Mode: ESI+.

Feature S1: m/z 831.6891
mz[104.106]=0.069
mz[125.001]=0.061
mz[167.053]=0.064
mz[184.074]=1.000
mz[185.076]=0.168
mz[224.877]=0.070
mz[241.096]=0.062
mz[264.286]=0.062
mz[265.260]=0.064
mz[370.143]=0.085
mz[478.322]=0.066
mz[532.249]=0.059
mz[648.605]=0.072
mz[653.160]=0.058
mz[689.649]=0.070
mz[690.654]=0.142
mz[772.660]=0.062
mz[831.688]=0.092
Ion formula probably C47H96N2O7P+. It comes off at 8.5 min.
Peak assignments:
104.106 = C5H14NO+
125.001 = C2H6O4P+
184.074 = C5H15NO4P+
690.654 = C41H89NO4P+
772.660 = C45H91NO6P+ (C2H5NO lost)
831.688 = precursor

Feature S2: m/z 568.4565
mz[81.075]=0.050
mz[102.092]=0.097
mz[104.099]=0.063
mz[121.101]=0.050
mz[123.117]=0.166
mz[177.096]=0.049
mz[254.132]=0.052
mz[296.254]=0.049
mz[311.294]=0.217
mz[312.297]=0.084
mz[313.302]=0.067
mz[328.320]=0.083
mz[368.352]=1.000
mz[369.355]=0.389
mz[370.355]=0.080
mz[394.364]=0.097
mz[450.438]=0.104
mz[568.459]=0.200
Likely formula C33H61NO6 ([M+H]+, ion C33H62NO6+). A better scan would help confirm this. Estimated probability 0.82. It comes off at 8.5 min.
Peak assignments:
102.092 = C5H12NO+
121.101 = C9H13+
123.117 = C9H15+
311.294 = C20H39O2+
328.320 = C20H42NO2+
368.352 = C23H46NO2+
568.459 = precursor
Candidates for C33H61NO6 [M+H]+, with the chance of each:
18% CCCCCCCCCCCCCCCCCC(=O)OCCN1C(C)(C)CC(OC(=O)CCC(=O)O)CC1(C)C (in silico)
82% something else

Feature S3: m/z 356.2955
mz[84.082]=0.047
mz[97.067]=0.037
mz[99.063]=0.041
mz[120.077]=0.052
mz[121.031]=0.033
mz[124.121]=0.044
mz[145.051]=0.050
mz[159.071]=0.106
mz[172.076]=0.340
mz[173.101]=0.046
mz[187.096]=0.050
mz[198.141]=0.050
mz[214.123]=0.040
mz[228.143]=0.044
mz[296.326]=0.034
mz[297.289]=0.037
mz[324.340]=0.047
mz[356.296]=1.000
Ion formula probably C24H38NO+. A better scan would help confirm this. It comes off at 8.7 min.

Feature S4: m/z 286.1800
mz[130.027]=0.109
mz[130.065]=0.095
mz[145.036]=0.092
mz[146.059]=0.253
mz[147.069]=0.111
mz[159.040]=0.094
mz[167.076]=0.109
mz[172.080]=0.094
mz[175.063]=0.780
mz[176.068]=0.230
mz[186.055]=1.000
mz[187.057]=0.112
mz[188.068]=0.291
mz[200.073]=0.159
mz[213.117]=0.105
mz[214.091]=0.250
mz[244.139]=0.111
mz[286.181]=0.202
Likely formula C18H23NO2 ([M+H]+, ion C18H24NO2+). Estimated probability 0.83. It comes off at 8.8 min.
Peak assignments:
130.065 = C9H8N+
146.059 = C9H8NO+
186.055 = C11H8NO2+
286.181 = precursor
Candidates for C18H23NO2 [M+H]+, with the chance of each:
20% 1-hydroxy-2-(non-1-en-1-yl)quinolin-4-one, CCCCCCCC=Cc1cc(=O)c2ccccc2n1O
6% 1-hydroxy-2-[(E)-non-2-enyl]quinolin-4-one, CCCCCCC=CCc1cc(=O)c2ccccc2n1O
74% something else

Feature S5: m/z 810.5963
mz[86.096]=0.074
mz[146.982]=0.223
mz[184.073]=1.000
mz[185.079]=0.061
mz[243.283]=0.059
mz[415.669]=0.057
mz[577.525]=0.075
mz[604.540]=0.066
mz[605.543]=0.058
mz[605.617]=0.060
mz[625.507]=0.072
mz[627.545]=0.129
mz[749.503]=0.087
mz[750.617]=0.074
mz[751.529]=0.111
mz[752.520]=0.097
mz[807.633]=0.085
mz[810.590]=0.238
Likely the lipid PC 38:4 (C46H84NO8P, [M+H]+). Estimated probability 0.77. It comes off at 9.1 min.
Peak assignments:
86.096 = C5H12N+
184.073 = C5H15NO4P+
604.540 = C35H75NO4P+
751.529 = C43H76O8P+ (C3H9N lost)
752.520 = C42H75NO8P+ (C4H10 lost)

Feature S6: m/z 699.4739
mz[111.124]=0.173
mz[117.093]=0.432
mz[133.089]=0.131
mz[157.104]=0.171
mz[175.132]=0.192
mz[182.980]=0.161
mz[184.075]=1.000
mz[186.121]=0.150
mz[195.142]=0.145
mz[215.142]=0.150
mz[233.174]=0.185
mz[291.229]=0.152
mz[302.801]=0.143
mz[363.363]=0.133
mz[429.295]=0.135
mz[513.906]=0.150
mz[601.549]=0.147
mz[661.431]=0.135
Ion formula probably C37H68N2O8P+. It comes off at 9.1 min.
Peak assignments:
175.132 = C9H19O3+
182.980 = C2H4N2O6P+
215.142 = C15H19O+
233.174 = C12H25O4+
291.229 = C14H31N2O4+
363.363 = C25H47O+

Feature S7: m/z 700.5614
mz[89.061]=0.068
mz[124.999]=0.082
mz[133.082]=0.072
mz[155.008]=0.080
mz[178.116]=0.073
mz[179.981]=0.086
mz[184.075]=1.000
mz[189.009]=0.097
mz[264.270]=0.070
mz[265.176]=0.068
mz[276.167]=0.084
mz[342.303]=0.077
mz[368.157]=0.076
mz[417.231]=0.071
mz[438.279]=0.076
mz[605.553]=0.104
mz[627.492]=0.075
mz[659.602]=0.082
A weak lead: PC O-32:1, C40H80NO7P, [M+H-H2O]+. Estimated probability 0.57. It comes off at 9.2 min.
Peak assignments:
124.999 = C2H6O4P+
264.270 = C18H34N+
342.303 = C20H40NO3+

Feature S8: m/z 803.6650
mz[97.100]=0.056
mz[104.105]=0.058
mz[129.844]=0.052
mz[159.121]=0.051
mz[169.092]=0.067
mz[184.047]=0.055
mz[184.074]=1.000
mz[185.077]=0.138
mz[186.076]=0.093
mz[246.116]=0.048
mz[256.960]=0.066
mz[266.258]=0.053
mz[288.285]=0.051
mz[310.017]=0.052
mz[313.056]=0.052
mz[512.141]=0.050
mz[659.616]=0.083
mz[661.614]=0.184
Likely the lipid SM 40:1;O3 (C45H91N2O7P, [M+H]+). Estimated probability 0.71. It comes off at 9.2 min.
Peak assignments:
97.100 = C7H13+
184.074 = C5H15NO4P+

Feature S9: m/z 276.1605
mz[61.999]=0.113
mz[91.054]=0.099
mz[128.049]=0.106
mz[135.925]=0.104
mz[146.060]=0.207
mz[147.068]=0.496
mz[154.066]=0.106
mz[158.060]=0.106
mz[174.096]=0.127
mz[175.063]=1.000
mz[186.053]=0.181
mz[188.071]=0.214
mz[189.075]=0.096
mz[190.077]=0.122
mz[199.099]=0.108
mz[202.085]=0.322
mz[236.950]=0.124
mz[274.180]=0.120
Likely formula C16H21NO3 ([M+H]+, ion C16H22NO3+). Estimated probability 0.82. It comes off at 9.5 min.
Peak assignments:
91.054 = C7H7+
128.049 = C9H6N+
146.060 = C9H8NO+
158.060 = C10H8NO+
188.071 = C11H10NO2+ (C5H12O lost)
202.085 = C12H12NO2+ (C4H10O lost)
Candidates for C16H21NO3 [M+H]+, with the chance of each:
10% 3-hydroxy-2-(7-hydroxyheptyl)-1H-quinolin-4-one, OCCCCCCCc1nc2ccccc2c(O)c1O (in silico)
90% something else

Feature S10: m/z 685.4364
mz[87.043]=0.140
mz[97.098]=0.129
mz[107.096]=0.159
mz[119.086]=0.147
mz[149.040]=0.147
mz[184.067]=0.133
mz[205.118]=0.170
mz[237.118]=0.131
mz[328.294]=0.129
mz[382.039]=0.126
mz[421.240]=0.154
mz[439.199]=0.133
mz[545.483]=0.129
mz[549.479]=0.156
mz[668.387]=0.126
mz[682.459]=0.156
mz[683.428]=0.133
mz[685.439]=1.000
Composition C42H63NaO4P+; not identified further. This ion alone may not settle the call. It comes off at 9.5 min.

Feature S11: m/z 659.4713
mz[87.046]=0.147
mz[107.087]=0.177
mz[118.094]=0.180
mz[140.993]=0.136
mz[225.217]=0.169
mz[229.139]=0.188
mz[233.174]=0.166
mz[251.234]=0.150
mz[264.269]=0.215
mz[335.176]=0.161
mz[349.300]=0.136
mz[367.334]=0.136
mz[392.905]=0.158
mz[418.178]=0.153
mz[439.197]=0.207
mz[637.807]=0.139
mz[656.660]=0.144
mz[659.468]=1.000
Ion formula probably C34H68NaO10+. This ion alone may not settle the call. Much of the strong signal is not assigned to this ion. It comes off at 9.5 min.

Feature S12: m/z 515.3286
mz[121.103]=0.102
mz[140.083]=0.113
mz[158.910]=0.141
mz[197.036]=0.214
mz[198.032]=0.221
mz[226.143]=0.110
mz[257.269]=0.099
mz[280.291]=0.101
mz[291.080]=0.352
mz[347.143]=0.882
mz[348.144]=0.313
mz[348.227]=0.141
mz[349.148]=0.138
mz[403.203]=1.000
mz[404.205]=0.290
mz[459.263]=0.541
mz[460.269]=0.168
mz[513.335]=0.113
Likely formula C31H47O4P ([M+H]+, ion C31H48O4P+). Estimated probability 0.84. It comes off at 9.6 min.
Peak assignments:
197.036 = C9H10O3P+
291.080 = C15H16O4P+
347.143 = C19H24O4P+
403.203 = C23H32O4P+
459.263 = C27H40O4P+ (C4H8 lost)
Candidates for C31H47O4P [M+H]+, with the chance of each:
6% CC(=O)CP(=O)(Oc1ccc(C(C)(C)C)cc1C(C)(C)C)Oc1ccc(C(C)(C)C)cc1C(C)(C)C (in silico)
6% CC(C)(C)c1cc2c(c(C(C)(C)C)c1)OP(=O)(O)Oc1c(cc(C(C)(C)C)cc1C(C)(C)C)CCC2
88% something else

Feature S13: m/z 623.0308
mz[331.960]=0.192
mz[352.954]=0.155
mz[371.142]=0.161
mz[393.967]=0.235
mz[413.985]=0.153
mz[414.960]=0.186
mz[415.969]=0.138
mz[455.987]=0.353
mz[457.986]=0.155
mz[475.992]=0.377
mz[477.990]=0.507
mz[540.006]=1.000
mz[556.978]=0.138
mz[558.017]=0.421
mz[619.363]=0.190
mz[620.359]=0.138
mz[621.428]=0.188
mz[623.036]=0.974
Not annotated. It comes off at 9.7 min.

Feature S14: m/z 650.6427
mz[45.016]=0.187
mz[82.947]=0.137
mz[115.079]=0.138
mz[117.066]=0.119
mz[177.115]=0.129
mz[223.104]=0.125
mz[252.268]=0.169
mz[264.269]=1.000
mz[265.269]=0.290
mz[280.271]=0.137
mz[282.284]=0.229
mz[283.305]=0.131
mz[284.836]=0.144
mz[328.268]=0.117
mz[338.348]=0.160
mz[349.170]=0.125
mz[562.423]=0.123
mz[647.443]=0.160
Likely the lipid Cer 42:1;O2 (C42H83NO3, [M+H]+). Much of the strong signal is not assigned to this ion. It comes off at 9.9 min.

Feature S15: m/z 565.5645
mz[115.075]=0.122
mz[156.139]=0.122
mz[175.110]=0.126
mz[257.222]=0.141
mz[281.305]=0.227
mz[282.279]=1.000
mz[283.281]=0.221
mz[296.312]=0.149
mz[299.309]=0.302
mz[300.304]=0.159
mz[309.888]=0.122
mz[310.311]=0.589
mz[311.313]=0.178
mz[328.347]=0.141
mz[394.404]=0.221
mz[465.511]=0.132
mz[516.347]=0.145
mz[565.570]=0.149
[M+H]+ of C36H72N2O2; a weak lead is N-[2-(hexadecanoylamino)ethyl]octadecanamide, CCCCCCCCCCCCCCCCCC(=O)NCCNC(=O)CCCCCCCCCCCCCCC or something close to it. A better scan would help confirm this. Estimated probability 0.66. It comes off at 10.0 min.
Peak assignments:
115.075 = C6H11O2+
156.139 = C9H18NO+
257.222 = C14H29N2O2+
282.279 = C18H36NO+
310.311 = C20H40NO+
394.404 = C26H52NO+
465.511 = C31H65N2+
565.570 = precursor
Candidates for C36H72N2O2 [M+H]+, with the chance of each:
66% N-[2-(hexadecanoylamino)ethyl]octadecanamide, CCCCCCCCCCCCCCCCCC(=O)NCCNC(=O)CCCCCCCCCCCCCCC
34% something else

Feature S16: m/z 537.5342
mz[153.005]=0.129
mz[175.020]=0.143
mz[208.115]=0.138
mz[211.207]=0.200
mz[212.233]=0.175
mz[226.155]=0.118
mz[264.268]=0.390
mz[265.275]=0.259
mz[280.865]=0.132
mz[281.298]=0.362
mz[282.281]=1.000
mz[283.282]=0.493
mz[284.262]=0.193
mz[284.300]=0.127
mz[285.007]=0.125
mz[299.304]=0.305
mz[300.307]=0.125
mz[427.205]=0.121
Ion formula probably C34H69N2O2+. A better scan would help confirm this. Much of the strong signal is not assigned to this ion. It comes off at 10.1 min.

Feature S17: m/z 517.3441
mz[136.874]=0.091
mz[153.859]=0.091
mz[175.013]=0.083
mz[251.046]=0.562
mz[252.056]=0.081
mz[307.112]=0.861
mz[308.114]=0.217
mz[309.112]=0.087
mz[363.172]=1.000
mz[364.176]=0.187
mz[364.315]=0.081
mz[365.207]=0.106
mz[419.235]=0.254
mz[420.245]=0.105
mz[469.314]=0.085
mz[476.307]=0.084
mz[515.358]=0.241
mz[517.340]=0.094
Likely formula C31H49O4P ([M+H]+, ion C31H50O4P+). Estimated probability 0.90. It comes off at 10.3 min.
Peak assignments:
251.046 = C12H12O4P+
307.112 = C16H20O4P+
363.172 = C20H28O4P+
419.235 = C24H36O4P+ (C7H14 lost)
517.340 = precursor
Candidates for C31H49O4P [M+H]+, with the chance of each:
14% CC(C)OP(=O)(Oc1ccc(C(C)(C)C)cc1C(C)(C)C)Oc1ccc(C(C)(C)C)cc1C(C)(C)C (in silico)
6% CCCOP(=O)(Oc1ccc(C(C)(C)C)cc1C(C)(C)C)Oc1ccc(C(C)(C)C)cc1C(C)(C)C (in silico)
80% something else

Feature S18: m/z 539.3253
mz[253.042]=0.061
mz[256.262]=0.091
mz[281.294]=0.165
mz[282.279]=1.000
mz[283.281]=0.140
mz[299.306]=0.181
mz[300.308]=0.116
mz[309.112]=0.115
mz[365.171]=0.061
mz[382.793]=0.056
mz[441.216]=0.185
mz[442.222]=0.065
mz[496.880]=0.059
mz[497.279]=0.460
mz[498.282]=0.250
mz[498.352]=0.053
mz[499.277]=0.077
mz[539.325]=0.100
Ion formula probably C31H49NaO4P+. This ion alone may not settle the call. Much of the strong signal is not assigned to this ion. It comes off at 10.4 min.

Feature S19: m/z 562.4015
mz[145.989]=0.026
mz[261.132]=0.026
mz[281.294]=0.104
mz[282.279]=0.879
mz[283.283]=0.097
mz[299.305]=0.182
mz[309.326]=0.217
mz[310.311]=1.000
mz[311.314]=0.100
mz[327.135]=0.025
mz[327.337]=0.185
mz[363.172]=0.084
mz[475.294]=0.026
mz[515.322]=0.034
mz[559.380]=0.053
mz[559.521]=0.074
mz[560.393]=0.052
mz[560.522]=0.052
Ion formula probably C33H57NO4P+. Estimated probability 0.52. It comes off at 10.4 min.
Peak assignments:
282.279 = C18H36NO+
310.311 = C20H40NO+
363.172 = C20H28O4P+
Candidates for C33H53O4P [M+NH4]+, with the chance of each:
12% bis(2,4-ditert-butylphenyl) pentyl phosphate, CCCCCOP(=O)(Oc1ccc(C(C)(C)C)cc1C(C)(C)C)Oc1ccc(C(C)(C)C)cc1C(C)(C)C
88% something else

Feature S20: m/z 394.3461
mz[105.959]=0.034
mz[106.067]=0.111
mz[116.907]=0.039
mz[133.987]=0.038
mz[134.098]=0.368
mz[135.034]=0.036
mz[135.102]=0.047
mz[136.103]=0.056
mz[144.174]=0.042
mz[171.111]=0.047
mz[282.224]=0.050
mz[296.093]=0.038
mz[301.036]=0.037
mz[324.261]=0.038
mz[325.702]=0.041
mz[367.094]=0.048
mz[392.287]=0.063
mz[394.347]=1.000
Likely formula C28H43N ([M+H]+, ion C28H44N+). It comes off at 10.5 min.

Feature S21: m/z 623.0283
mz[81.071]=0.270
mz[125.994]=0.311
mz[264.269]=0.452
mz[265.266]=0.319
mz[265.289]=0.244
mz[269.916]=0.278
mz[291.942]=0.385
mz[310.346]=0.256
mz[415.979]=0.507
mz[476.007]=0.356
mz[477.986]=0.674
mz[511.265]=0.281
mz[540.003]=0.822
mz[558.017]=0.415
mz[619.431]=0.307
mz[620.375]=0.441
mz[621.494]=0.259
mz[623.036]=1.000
Small ions: 81.071 C6H9+. It comes off at 10.6 min.

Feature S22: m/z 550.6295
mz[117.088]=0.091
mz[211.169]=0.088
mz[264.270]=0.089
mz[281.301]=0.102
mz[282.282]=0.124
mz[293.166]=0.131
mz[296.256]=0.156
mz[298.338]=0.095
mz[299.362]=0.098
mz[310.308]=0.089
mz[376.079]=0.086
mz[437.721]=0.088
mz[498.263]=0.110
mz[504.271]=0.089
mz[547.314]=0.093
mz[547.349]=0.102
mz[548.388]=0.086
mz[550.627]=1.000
Ion formula probably C38H80N+. A better scan would help confirm this. It comes off at 10.6 min.

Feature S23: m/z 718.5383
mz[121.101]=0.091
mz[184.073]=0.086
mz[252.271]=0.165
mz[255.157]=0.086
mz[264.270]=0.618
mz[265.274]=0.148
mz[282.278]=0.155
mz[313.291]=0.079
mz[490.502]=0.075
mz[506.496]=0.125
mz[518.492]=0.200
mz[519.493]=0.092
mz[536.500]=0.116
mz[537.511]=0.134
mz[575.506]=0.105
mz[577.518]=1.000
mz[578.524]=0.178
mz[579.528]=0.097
Ion formula probably C39H77NO8P+. Likely class: Glycerophospholipids. Estimated probability 0.81. It comes off at 10.6 min.
Peak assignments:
121.101 = C9H13+
184.073 = C5H15NO4P+
252.271 = C17H34N+
264.270 = C18H34N+
282.278 = C18H36NO+
313.291 = C23H37+
490.502 = C33H64NO+
506.496 = C33H64NO2+
518.492 = C34H64NO2+
575.506 = C37H67O4+
577.518 = C37H69O4+

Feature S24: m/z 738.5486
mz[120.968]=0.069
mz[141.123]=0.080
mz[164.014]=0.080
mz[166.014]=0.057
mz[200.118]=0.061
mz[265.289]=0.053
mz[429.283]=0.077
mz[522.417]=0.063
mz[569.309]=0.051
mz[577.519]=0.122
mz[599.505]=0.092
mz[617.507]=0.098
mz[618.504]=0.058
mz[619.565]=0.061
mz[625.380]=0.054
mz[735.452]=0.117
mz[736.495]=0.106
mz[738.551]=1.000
Composition C40H77NNaO9+; not identified further. This ion alone may not settle the call. It comes off at 10.7 min.

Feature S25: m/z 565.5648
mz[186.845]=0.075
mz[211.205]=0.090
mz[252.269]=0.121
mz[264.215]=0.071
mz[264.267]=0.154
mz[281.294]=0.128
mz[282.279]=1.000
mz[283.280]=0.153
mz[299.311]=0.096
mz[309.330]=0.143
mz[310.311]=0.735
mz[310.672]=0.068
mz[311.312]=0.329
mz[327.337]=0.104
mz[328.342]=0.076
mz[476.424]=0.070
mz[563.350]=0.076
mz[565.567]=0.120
Ion formula probably C36H73N2O2+. A better scan would help confirm this. Estimated probability 0.80. It comes off at 11.0 min.
Peak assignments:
211.205 = C14H27O+
252.269 = C17H34N+
264.267 = C18H34N+
281.294 = C18H37N2+
282.279 = C18H36NO+
310.311 = C20H40NO+
327.337 = C20H43N2O+
565.567 = precursor
Candidates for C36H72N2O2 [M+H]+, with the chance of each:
15% N-[2-(hexadecanoylamino)ethyl]octadecanamide, CCCCCCCCCCCCCCCCCC(=O)NCCNC(=O)CCCCCCCCCCCCCCC
3% N-[4-(hexadecanoylamino)butyl]hexadecanamide, CCCCCCCCCCCCCCCC(=O)NCCCCNC(=O)CCCCCCCCCCCCCCC
82% something else

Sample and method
Organism listed for the study: Homo sapiens
MS platform: maXis
Preparation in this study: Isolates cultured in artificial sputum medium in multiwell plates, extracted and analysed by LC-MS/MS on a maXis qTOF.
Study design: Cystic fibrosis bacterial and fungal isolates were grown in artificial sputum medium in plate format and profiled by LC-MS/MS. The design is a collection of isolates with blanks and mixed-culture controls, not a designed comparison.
Material: culture
Medium: artificial sputum medium
Project: CF Strains ASM Media
Accession: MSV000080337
